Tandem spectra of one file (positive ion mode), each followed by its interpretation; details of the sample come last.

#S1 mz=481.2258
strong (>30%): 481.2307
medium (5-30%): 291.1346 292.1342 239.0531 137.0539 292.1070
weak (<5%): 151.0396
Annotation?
Best ion formula, uncertain: C24H34NO9+. The selected precursor is its M+1 isotope peak. Elutes at 16.3 min.

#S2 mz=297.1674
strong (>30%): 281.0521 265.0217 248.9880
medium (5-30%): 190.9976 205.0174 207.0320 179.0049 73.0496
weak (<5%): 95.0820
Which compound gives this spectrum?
Reads as siloxane background ion. Elutes at 16.4 min.

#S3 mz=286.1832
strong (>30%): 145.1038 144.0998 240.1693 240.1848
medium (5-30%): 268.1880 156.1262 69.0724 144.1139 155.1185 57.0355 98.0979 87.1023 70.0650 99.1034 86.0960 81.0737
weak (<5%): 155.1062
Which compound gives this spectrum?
Fragments with one fitting formula: 86.0960 C5H12N+, 70.0650 C4H8N+. Elutes at 16.4 min.

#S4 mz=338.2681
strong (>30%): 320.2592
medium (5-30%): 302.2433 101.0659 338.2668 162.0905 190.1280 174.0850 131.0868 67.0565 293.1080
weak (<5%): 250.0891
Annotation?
Tentative formulas, best first: C20H36NO3+ (score 0.94, explains 42%). The first would be C20H35NO3 as [M+H]+. Assuming C20H36NO3+: main product ions: 320.2592 C20H34NO2+, 162.0905 C10H12NO+, 131.0868 C10H11+. Losses from the precursor: H2O to 320.2592. Elutes at 16.5 min.

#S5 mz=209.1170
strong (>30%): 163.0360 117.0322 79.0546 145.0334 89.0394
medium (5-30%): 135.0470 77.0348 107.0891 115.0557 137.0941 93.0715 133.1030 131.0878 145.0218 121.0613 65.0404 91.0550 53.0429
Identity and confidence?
Likely formula C12H16O3 ([M+H]+, ion C12H17O3+). Much of the strong signal is not assigned to this ion. Elutes at 16.5 min.

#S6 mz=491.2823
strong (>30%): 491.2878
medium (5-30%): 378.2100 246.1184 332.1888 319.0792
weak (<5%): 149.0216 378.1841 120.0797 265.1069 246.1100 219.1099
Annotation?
Ion formula C23H40N4NaO6+; adduct and structure open. Another ion of the same compound would help confirm this. Elutes at 16.5 min.
Peaks: 491.2878: C23H40N4NaO6+ precursor; 149.0216: C6H6NaO3+; 120.0797: C6H11NNa+

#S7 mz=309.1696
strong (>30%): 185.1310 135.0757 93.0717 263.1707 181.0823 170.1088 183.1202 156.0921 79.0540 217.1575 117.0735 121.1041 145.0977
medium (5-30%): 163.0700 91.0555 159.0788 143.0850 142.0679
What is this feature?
Ion formula C17H25O5+; adduct and structure open. This scan alone may not settle the call. Much of the strong signal is not assigned to this ion. Elutes at 16.6 min.

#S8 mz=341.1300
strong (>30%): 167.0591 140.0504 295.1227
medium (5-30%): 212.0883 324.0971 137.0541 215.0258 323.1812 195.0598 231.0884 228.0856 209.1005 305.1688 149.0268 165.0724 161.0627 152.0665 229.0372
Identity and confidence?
Losses from the precursor: C5H7NO3 to 212.0883. Elutes at 16.6 min.

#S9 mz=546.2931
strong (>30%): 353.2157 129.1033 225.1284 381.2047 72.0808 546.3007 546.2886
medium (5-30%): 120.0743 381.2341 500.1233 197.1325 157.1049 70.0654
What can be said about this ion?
Fragments with one fitting formula: 129.1033 C6H13N2O+, 72.0808 C4H10N+, 70.0654 C4H8N+. Elutes at 16.6 min.

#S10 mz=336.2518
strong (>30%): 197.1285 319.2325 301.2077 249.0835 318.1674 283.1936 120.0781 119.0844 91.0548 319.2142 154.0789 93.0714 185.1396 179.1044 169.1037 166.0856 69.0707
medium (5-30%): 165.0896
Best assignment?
Best ion formula, uncertain: C20H34NO3+. Elutes at 16.7 min.

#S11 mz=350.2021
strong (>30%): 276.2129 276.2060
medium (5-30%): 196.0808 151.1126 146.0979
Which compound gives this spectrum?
Best ion formula, uncertain: C20H29O5+. The selected precursor is its M+1 isotope peak. Elutes at 16.7 min.

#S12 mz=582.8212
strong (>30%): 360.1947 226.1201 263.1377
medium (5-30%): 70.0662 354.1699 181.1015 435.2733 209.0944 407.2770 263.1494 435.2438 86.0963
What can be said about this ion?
Fragments with one fitting formula: 86.0963 C5H12N+, 70.0662 C4H8N+. Elutes at 16.7 min.

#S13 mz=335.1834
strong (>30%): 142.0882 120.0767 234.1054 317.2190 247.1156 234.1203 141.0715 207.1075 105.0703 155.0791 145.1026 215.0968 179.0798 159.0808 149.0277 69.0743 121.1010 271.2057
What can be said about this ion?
Fragments with one fitting formula: 121.1010 C9H13+, 105.0703 C8H9+. Elutes at 16.7 min.

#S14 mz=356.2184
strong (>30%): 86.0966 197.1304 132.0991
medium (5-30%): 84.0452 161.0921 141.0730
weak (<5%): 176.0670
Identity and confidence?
Fragments with one fitting formula: 161.0921 C6H13N2O3+, 86.0966 C5H12N+, 84.0452 C4H6NO+. Elutes at 16.7 min.

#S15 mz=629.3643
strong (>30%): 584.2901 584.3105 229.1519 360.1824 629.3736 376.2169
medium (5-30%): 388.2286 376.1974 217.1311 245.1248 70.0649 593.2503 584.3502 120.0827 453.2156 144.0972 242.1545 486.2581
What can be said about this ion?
Losses from the precursor: C2H7N to 584.3105. Fragments with one fitting formula: 70.0649 C4H8N+. Elutes at 16.8 min.

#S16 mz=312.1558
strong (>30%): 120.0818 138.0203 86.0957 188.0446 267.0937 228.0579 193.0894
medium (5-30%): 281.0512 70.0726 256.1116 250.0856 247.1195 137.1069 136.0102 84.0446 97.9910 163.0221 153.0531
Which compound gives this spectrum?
Fragments with one fitting formula: 137.1069 C8H13N2+, 120.0818 C8H10N+, 86.0957 C5H12N+, 84.0446 C4H6NO+. Elutes at 16.8 min.

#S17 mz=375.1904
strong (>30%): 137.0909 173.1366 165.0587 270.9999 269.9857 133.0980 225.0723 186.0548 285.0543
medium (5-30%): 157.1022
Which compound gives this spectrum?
Best ion formula, uncertain: C20H27N2O5+. Elutes at 16.8 min.

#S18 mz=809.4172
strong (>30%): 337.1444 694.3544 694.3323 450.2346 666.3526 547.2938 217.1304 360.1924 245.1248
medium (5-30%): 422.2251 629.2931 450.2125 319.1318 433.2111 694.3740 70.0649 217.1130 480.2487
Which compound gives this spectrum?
Fragments with one fitting formula: 70.0649 C4H8N+. Elutes at 16.8 min.

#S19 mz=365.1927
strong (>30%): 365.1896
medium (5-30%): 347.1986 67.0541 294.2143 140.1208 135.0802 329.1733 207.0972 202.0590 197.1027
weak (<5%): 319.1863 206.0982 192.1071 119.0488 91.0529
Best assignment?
Losses from the precursor: 2 H2O to 329.1733. Fragments with one fitting formula: 67.0541 C5H7+. Elutes at 16.9 min.

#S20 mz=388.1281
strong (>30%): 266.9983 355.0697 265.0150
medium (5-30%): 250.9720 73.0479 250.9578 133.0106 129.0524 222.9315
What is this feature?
Reads as siloxane background ion. Elutes at 16.9 min.

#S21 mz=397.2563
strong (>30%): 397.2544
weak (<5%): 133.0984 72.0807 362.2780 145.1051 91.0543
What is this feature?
Fragments with one fitting formula: 91.0543 C7H7+, 72.0807 C4H10N+. Elutes at 16.9 min.

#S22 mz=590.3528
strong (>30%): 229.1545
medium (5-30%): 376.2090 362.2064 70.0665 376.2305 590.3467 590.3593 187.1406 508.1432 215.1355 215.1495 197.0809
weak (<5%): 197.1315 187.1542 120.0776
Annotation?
Likely formula C30H47N5O7 ([M+H]+, ion C30H48N5O7+). Likely class: Polypeptides. This scan alone may not settle the call. Elutes at 17.0 min.
Peaks: 590.3593: C30H48N5O7+ precursor; 376.2090: C16H30N3O7+; 229.1545: C11H21N2O3+; 215.1495: C9H19N4O2+; 197.1315: C15H17+; 197.0809: C10H13O4+; 120.0776: C3H10N3O2+

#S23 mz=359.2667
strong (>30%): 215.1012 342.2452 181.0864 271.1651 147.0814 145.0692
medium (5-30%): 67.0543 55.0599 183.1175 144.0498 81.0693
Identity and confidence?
Best ion formula, uncertain: C22H35N2O2+. Another ion of the same compound would help confirm this. Elutes at 17.1 min.

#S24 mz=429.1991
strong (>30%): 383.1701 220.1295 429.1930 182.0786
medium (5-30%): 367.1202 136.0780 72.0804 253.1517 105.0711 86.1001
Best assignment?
Fragments with one fitting formula: 105.0711 C8H9+, 72.0804 C4H10N+. Elutes at 17.1 min.

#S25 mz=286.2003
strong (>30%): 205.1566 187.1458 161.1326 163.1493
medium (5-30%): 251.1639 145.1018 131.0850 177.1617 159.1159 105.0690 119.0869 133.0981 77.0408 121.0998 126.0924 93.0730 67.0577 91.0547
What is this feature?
Losses from the precursor: H2O + NH3 to 251.1639. Elutes at 17.2 min.

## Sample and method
Source given for the study: vinegar
Instrument: Agilent 5977B,  TripleTOF5600
Run details: material: commercial vinegar
Project: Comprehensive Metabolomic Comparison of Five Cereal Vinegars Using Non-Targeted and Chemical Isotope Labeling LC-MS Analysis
Tags: GC-MS, LC-MS
